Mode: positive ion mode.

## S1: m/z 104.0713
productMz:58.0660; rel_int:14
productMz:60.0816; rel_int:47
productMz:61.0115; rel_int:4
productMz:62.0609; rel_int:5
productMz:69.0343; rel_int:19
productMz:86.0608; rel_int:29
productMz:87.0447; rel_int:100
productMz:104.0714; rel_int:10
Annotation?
[M+H]+ of C4H9NO2, probably gamma-Aminobutyric acid, NCCCC(=O)O. Estimated probability 0.72. Elutes at 1.1 min.
Structure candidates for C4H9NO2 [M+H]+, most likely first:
- gamma-Aminobutyric acid, NCCCC(=O)O: 0.72
- not listed: 0.28
Assigned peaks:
- 58.0660 = C3H8N+ loss of CH2O2
- 60.0816 = C3H10N+ loss of CO2
- 62.0609 = C2H8NO+ loss of C2H2O
- 69.0343 = C4H5O+ loss of H2O + NH3
- 86.0608 = C4H8NO+ loss of H2O
- 87.0447 = C4H7O2+ loss of NH3
- 104.0714 = C4H10NO2+ (precursor)

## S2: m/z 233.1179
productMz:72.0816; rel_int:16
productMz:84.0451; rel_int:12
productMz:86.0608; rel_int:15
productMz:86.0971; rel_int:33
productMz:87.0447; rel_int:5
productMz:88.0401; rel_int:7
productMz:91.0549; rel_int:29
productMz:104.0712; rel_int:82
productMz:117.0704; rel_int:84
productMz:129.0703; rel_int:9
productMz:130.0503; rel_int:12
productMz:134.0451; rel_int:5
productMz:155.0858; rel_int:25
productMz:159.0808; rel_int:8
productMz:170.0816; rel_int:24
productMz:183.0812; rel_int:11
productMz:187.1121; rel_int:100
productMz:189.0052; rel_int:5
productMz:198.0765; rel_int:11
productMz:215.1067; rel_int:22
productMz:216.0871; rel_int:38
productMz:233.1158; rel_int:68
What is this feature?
Mass differences fit H2O to 215.1067, CH2O2 to 187.1121. Small ions: 155.0858 C12H11+, 129.0703 C10H9+, 117.0704 C9H9+, 91.0549 C7H7+, 87.0447 C4H7O2+. Formula: undetermined. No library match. Elutes at 1.1 min.

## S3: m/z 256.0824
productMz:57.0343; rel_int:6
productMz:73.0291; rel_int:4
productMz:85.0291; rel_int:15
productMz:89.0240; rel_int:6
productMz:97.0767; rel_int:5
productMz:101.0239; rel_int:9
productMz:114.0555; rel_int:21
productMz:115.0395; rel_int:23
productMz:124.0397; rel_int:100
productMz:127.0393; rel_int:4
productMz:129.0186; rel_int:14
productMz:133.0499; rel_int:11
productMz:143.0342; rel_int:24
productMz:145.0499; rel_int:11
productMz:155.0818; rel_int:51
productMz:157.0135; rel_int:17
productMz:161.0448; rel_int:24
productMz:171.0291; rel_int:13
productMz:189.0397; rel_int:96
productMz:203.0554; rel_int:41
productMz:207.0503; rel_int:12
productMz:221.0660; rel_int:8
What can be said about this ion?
[M+H]+ of C11H13NO6; best candidate, uncertain: ribosylnicotinic acid, O=C([O-])c1ccc[n+](C2OC(CO)C(O)C2O)c1. Estimated probability 0.64. Elutes at 1.1 min.
Structure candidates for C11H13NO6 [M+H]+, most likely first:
- ribosylnicotinic acid, O=C([O-])c1ccc[n+](C2OC(CO)C(O)C2O)c1: 0.64
- O=C([O-])c1ccc[n+](C2OCC(O)C(O)C2O)c1: 0.06
- not listed: 0.30
Assigned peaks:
- 57.0343 = C3H5O+
- 73.0291 = C3H5O2+
- 85.0291 = C4H5O2+
- 89.0240 = C3H5O3+
- 101.0239 = C4H5O3+
- 114.0555 = C5H8NO2+
- 115.0395 = C5H7O3+
- 124.0397 = C6H6NO2+
- 127.0393 = C6H7O3+
- 129.0186 = C5H5O4+
- 133.0499 = C5H9O4+
- 143.0342 = C6H7O4+
- 145.0499 = C6H9O4+
- 157.0135 = C6H5O5+ loss of C5H9NO
- 161.0448 = C6H9O5+ loss of C5H5NO
- 171.0291 = C7H7O5+ loss of C4H7NO
- 189.0397 = C7H9O6+ loss of C4H5N
- 203.0554 = C8H11O6+ loss of C3H3N

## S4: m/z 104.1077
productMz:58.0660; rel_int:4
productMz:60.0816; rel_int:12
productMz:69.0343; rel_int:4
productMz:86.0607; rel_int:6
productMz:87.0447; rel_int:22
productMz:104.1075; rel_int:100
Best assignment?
The ion is C5H14NO+. Elutes at 1.1 min.

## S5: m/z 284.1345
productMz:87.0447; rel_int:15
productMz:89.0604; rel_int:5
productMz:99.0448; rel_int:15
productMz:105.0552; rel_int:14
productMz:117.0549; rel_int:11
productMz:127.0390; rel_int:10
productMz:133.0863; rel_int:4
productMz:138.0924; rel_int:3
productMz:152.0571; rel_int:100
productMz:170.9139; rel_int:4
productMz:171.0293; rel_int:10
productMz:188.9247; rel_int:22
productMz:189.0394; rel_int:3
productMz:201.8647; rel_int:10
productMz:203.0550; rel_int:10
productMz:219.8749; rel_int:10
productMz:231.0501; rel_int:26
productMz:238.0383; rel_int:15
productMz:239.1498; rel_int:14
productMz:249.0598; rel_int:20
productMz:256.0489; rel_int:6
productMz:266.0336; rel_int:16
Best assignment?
The ion is C10H22NO8+. A better scan would help confirm this. Some main peaks are unassigned, so the spectrum may be mixed. Elutes at 1.2 min.

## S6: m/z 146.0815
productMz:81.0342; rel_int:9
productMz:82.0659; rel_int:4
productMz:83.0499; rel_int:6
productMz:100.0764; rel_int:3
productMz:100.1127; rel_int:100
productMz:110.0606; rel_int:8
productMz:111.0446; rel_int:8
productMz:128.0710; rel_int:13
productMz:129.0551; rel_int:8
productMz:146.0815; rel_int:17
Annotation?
Likely formula C6H11NO3 ([M+H]+, ion C6H12NO3+). Some main peaks are unassigned, so the spectrum may be mixed. Elutes at 1.2 min.

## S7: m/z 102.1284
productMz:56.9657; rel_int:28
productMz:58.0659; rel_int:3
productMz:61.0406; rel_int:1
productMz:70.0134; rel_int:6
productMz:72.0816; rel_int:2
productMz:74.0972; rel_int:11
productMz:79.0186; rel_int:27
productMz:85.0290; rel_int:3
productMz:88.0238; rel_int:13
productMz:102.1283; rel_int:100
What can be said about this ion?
Mass differences fit C2H4 to 74.0972. Formula: undetermined. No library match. Elutes at 1.3 min.

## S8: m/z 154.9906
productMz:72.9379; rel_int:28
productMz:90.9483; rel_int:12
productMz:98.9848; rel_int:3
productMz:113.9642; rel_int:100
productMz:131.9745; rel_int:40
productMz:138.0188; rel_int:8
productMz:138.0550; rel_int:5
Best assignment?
Reads as inorganic or metal-containing ion. Estimated probability 0.80. Elutes at 1.3 min.

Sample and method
Species: Piper betle
MS platform: Q Exactive
Material: leaf
Study: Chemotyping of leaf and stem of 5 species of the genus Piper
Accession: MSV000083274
